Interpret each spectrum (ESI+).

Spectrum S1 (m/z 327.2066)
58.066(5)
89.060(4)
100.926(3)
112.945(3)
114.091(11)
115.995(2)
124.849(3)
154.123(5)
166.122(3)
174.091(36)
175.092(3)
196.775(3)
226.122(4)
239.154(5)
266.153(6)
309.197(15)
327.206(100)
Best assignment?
Fragments with one fitting formula: 154.123 C9H16NO+, 114.091 C6H12NO+, 89.060 C4H9O2+, 58.066 C3H8N+. No formula scored well. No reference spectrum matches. Retention time: 1.9 min.

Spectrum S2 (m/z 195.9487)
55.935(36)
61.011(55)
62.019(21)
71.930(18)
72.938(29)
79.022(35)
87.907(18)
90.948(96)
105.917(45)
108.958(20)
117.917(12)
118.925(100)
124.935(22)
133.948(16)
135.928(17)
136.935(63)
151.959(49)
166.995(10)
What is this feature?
Likely inorganic or metal-containing ion. (p = 0.80). Retention time: 1.9 min.

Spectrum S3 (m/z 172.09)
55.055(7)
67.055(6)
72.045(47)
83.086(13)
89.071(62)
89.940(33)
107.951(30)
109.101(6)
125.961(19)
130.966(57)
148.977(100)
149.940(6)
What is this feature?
Fragments with one fitting formula: 109.101 C8H13+, 83.086 C6H11+, 67.055 C5H7+, 55.055 C4H7+. No formula scored well. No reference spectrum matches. Retention time: 1.9 min.

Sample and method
Sample origin: Euphorbiaceae
Acquired on: Q-Exactive Plus
Preparation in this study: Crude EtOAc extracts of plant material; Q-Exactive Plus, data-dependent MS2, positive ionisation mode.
Method: Q-Exactive Plus, ddMS2, positive mode
Material: plant crude extract
Setting: New Caledonia
Extract: ethyl acetate
Data set: New Caledonian Euphorbiaceae part1
Keywords: euphorbiaceae, new-caledonia
